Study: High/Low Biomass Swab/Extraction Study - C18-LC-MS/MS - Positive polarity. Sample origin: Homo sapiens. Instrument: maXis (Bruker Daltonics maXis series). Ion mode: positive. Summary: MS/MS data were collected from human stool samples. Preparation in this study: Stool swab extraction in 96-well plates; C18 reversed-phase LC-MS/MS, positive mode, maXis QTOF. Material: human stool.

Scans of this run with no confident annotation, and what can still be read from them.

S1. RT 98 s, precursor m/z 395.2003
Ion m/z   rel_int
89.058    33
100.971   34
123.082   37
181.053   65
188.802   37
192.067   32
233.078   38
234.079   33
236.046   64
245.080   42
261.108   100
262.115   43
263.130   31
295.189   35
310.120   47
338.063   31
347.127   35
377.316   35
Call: Fragments with one fitting formula: 123.082 C8H11O+, 89.058 C4H9O2+.

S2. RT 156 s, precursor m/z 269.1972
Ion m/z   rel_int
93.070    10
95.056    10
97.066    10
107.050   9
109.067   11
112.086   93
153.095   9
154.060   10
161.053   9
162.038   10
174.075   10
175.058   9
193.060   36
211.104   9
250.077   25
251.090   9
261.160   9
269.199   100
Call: Fragments with one fitting formula: 93.070 C7H9+.

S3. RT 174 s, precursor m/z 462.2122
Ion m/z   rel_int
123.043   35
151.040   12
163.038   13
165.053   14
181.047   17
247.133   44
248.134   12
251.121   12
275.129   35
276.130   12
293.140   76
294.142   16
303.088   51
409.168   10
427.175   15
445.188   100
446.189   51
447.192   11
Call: Mass differences fit NH3 to 445.188, H2O + NH3 to 427.175.

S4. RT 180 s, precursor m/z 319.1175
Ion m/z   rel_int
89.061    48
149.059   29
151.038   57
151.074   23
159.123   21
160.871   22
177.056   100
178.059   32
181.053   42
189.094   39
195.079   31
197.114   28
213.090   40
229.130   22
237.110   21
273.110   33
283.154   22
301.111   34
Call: Ion formula probably C17H19O6+. Some main peaks are unassigned, so the spectrum may be mixed.

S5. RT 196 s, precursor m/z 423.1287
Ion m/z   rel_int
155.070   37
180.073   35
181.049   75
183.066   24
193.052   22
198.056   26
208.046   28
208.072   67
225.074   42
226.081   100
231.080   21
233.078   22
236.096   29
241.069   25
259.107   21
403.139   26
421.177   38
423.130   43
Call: Tentative formulas, best first: C14H24N4O9P+ (86% of fragment height).

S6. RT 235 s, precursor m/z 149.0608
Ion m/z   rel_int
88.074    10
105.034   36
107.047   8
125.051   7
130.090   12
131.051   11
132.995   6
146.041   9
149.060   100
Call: Ion C9H9O2+, likely [M+H]+ of C9H8O2; structure open.

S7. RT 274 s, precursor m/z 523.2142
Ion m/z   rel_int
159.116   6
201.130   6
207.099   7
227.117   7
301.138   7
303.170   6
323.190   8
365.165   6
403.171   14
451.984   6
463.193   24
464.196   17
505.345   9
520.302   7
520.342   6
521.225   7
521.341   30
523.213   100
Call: Mass differences fit C2H4O2 to 463.193.

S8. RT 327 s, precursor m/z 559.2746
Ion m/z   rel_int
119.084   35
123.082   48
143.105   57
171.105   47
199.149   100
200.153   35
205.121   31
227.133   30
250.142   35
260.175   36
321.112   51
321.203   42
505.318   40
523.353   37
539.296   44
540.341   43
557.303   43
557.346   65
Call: Fragments with one fitting formula: 123.082 C8H11O+.
